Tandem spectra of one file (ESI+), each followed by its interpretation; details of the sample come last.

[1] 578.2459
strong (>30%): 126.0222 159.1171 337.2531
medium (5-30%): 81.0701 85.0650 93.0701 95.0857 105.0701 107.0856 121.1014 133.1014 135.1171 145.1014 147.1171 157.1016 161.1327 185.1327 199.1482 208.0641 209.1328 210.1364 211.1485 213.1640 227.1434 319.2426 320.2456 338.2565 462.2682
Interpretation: [M+H-H2O]+ of C26H45NO10S2; a weak lead is 3-Sulfocholyltaurine, CC(CCC(=O)NCCS(=O)(=O)O)C1CCC2C3C(O)CC4CC(OS(=O)(=O)O)CCC4(C)C3CC(O)C12C or something close to it. Estimated probability 0.52. Elutes at 193 s.
Candidates, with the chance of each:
3-Sulfocholyltaurine, CC(CCC(=O)NCCS(=O)(=O)O)C1CCC2C3C(O)CC4CC(OS(=O)(=O)O)CCC4(C)C3CC(O)C12C as [M+H-H2O]+ 0.20
CC(CCC(=O)NCCS(=O)(=O)O)C1CCC2C3C(OS(=O)(=O)O)CC4CC(O)CCC4(C)C3CC(O)C12C as [M+H-H2O]+ 0.07
CC(CCC(=O)NCCS(=O)(=O)O)C1CCC2C3C(O)C=C4CC(OS(=O)(=O)O)CCC4(C)C3CCC12C as [M+H]+ 0.06
not listed 0.67

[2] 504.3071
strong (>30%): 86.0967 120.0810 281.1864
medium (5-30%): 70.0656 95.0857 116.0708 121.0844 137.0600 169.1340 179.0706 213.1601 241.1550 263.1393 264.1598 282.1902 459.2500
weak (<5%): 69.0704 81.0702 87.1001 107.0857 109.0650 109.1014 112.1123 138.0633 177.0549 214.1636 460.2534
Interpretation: Ranked ion formulas (unconfirmed): C27H42N3O6+ 0.47. Precursor loses C2H7N to 459.2500. Fragments with one fitting formula: 137.0600 C8H9O2+, 120.0810 C8H10N+, 116.0708 C5H10NO2+, 86.0967 C5H12N+, 70.0656 C4H8N+. Elutes at 186 s.

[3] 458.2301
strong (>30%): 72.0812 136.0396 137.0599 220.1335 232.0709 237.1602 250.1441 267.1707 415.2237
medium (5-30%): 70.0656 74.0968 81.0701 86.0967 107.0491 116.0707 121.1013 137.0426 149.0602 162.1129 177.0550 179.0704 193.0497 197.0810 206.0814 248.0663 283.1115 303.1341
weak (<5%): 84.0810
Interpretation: Ranked ion formulas (unconfirmed): C24H32N3O6+ 0.09. Precursor loses HNCO to 415.2237. Fragments with one fitting formula: 162.1129 C7H16NO3+, 137.0599 C8H9O2+, 107.0491 C7H7O+, 86.0967 C5H12N+, 72.0812 C4H10N+. Elutes at 172 s.

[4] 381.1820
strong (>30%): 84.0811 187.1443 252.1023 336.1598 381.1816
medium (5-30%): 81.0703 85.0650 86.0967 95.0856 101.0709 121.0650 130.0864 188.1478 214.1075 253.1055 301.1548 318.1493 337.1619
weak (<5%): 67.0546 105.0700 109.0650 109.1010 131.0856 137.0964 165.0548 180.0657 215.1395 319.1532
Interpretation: Ranked ion formulas (unconfirmed): C22H25N2O4+ 0.27. Precursor loses CH3NO to 336.1598. Fragments with one fitting formula: 130.0864 C6H12NO2+, 121.0650 C8H9O+, 95.0856 C7H11+, 86.0967 C5H12N+, 84.0811 C5H10N+. Elutes at 160 s.

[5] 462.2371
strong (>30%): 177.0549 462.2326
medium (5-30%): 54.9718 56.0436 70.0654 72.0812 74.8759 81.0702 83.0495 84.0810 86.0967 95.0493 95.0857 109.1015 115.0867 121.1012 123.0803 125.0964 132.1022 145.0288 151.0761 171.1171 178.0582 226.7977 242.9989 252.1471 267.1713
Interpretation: Ion C25H33N3NaO4+, likely [M+Na]+ of C25H33N3O4; structure open. This ion alone may not settle the call. Estimated probability 0.76. Elutes at 158 s.

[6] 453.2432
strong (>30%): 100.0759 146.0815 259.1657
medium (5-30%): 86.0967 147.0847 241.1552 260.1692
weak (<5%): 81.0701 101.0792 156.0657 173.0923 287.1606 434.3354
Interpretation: Ion C22H34N3O7+, likely [M+H]+ of C22H33N3O7; structure open. The selected precursor is its M+1 isotope peak. Estimated probability 0.81. Elutes at 161 s.

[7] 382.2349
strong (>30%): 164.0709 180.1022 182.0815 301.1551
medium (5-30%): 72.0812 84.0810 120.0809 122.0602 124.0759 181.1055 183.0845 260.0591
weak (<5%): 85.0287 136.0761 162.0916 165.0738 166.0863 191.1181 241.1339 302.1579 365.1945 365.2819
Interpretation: Ranked ion formulas (unconfirmed): C19H32N3O5+ 0.09. Fragments with one fitting formula: 124.0759 C7H10NO+, 122.0602 C7H8NO+, 120.0809 C8H10N+, 84.0810 C5H10N+, 72.0812 C4H10N+. Elutes at 169 s.

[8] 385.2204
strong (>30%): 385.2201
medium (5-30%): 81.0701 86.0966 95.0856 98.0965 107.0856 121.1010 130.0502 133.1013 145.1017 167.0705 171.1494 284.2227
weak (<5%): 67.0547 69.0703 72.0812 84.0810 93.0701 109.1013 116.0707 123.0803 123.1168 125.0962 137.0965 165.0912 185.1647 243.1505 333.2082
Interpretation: Fragments with one fitting formula: 145.1017 C11H13+, 133.1013 C10H13+, 107.0856 C8H11+, 86.0966 C5H12N+, 81.0701 C6H9+. Elutes at 187 s.

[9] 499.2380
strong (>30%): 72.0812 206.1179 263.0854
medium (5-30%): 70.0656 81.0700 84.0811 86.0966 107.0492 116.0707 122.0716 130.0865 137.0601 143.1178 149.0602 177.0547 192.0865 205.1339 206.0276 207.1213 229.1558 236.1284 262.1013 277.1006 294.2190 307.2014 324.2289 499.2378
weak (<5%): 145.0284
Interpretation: Ranked ion formulas (unconfirmed): C26H35N4O4S+ 0.14. Fragments with one fitting formula: 116.0707 C5H10NO2+, 107.0492 C7H7O+, 86.0966 C5H12N+, 72.0812 C4H10N+, 70.0656 C4H8N+. Elutes at 156 s.

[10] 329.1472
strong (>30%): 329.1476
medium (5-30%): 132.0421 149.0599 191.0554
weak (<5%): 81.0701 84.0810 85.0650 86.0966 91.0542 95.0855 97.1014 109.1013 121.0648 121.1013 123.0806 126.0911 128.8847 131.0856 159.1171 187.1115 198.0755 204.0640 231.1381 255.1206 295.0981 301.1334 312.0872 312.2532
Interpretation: Tentative composition C16H22N2NaO4+. This ion alone may not settle the call. Estimated probability 0.65. Elutes at 165 s.

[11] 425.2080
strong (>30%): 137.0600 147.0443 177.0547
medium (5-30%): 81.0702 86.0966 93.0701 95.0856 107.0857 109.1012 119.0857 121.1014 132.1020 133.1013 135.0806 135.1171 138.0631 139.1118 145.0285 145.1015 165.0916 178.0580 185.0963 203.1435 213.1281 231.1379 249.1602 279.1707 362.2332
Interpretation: Ion C24H29N2O5+, likely [M+H]+ of C24H28N2O5; structure open. Likely class: Cinnamic acids and derivatives. This scan alone may not settle the call. Estimated probability 0.85. Elutes at 202 s.
Candidates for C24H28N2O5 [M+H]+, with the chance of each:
COc1cc(C=CC(=O)NCCCCCNC(=O)C=Cc2ccc(O)cc2)ccc1O (in silico) 0.18
not listed 0.82

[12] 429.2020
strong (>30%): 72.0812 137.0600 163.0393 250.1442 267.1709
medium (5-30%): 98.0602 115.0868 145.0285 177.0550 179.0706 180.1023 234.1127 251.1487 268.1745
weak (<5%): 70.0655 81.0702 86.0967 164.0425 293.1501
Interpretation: Ion C23H29N2O6+, likely [M+H]+ of C23H28N2O6; structure open. This scan alone may not settle the call. Estimated probability 0.83. Elutes at 176 s.
Candidates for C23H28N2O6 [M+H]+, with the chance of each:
COc1cc(C=CC(=O)NCCCCNC(=O)CCc2ccc(O)c(O)c2)ccc1O (in silico) 0.16
not listed 0.84

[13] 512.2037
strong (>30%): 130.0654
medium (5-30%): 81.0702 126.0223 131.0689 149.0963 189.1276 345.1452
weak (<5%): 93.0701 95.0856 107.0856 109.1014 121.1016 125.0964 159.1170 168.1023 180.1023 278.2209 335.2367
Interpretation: Ranked ion formulas (unconfirmed): C26H30N3O8+ 0.41. Fragments with one fitting formula: 149.0963 C10H13O+, 130.0654 C9H8N+, 81.0702 C6H9+. Elutes at 204 s.

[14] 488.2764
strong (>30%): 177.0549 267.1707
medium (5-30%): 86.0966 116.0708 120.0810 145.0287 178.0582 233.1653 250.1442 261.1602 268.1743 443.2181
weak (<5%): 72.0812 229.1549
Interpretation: Ranked ion formulas (unconfirmed): C26H38N3O6+ 0.50. Fragments with one fitting formula: 120.0810 C8H10N+, 116.0708 C5H10NO2+, 86.0966 C5H12N+. Elutes at 187 s.

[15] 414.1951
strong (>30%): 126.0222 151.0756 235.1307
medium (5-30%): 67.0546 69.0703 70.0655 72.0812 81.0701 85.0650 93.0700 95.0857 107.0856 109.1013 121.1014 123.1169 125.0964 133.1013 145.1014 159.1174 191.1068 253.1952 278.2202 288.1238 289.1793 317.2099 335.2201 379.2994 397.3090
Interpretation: Ion C20H32NO6S+, likely [M+H]+ of C20H31NO6S; structure open. This scan alone may not settle the call. Estimated probability 0.90. Elutes at 205 s.
Candidates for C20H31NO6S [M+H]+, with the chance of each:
Cc1c(O)cc2c(c1C)OC(C)(CCCC(C)C(=O)NCCS(=O)(=O)O)CC2 (in silico) 0.18
not listed 0.82

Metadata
Species: Mus musculus
Mass spectrometer: Q Exactive
Run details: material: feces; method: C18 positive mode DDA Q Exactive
Data set: Maternal Infant Mouse Antibiotics
Tags: antibiotics, milk
